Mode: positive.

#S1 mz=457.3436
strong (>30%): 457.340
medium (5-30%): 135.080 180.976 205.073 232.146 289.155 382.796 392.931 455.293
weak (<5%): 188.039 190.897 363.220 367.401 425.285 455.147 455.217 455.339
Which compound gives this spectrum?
Ion formula probably C28H45N2O3+. This scan alone may not settle the call. Retention time: 9.5 min.

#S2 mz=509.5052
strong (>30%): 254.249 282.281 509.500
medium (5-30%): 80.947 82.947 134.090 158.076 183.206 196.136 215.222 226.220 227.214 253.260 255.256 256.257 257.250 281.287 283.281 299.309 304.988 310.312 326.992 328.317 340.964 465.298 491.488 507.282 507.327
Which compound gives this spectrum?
Ion formula probably C32H65N2O2+. This scan alone may not settle the call. Retention time: 9.7 min.

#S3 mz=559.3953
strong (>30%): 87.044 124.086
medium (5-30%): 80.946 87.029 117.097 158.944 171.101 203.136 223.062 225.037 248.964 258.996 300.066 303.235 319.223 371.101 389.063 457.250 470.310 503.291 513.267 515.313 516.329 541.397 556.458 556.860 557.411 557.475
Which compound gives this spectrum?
Small ions: 124.086 C6H10N3+, 87.044 C4H7O2+. No confident formula. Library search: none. Retention time: 9.8 min.

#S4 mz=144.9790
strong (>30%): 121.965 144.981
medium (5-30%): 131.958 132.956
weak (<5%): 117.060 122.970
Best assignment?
Likely inorganic or metal-containing ion. This scan alone may not settle the call. Retention time: 9.8 min.

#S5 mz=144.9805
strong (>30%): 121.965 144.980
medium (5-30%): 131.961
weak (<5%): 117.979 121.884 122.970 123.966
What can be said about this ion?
Likely inorganic or metal-containing ion. Retention time: 9.8 min.

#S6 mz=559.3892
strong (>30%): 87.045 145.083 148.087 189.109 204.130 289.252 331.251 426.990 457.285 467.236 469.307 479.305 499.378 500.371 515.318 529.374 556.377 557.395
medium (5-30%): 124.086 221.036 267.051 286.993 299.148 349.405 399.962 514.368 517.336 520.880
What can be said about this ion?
Precursor loses CH3NO to 514.368. Small ions: 124.086 C6H10N3+, 87.045 C4H7O2+. No confident formula. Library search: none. Retention time: 9.9 min.

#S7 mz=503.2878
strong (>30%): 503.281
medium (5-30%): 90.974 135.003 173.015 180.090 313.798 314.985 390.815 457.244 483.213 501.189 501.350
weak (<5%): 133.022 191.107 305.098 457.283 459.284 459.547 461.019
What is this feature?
Precursor loses CH2O2 to 457.283, C2H6O to 457.244. No confident formula. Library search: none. Retention time: 10.0 min.

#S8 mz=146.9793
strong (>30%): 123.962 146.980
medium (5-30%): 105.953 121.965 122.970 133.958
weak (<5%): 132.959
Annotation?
Likely inorganic or metal-containing ion. Retention time: 10.1 min.

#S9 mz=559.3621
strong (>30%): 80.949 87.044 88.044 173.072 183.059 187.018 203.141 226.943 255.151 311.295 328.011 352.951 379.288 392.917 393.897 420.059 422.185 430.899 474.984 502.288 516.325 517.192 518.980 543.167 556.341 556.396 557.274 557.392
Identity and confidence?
Ion formula probably C33H51O7+. Retention time: 10.2 min.

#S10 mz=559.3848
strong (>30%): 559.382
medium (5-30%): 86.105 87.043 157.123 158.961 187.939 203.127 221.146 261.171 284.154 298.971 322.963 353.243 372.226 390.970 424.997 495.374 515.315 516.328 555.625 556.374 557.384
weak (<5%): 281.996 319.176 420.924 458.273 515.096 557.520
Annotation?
Small ions: 87.043 C4H7O2+. No confident formula. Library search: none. Retention time: 10.3 min.

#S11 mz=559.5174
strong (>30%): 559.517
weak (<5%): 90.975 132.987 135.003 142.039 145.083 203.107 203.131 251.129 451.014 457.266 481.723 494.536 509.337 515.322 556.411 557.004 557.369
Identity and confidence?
Ion formula probably C34H68N2NaO2+. This ion alone may not settle the call. Retention time: 10.5 min.

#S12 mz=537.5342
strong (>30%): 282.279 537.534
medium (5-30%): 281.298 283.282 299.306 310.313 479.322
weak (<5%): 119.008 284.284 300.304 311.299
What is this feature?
C34H69N2O2+; most likely C34H68N2O2 as [M+H]+. No structure assigned. This scan alone may not settle the call. Retention time: 10.5 min.
Candidates for C34H68N2O2 [M+H]+, with the chance of each: N-[2-(hexadecanoylamino)ethyl]hexadecanamide, CCCCCCCCCCCCCCCC(=O)NCCNC(=O)CCCCCCCCCCCCCCC: 45% | something else: 55%
Peak formulas, by exact mass: 537.534 C34H69N2O2+ (precursor) | 299.306 C18H39N2O+ | 282.279 C18H36NO+

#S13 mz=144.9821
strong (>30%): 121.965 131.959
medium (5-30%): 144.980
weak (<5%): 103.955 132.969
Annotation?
Ion formula probably C5H2N2NaS+. This scan alone may not settle the call. Some main peaks are unassigned, so the spectrum may be mixed. Retention time: 10.5 min.

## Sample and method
Sample origin: Homo sapiens
Mass spectrometer: maXis impact HD
Study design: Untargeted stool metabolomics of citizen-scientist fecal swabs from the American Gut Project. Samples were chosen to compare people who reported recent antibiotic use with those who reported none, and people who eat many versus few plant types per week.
Extract: 90% ethanol-water
Method: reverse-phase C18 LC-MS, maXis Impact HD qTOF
Material: stool (fecal swab)
Dataset: American Gut Phase 1 - Metabolomics
Tags: human, stool, fecal, metabolome
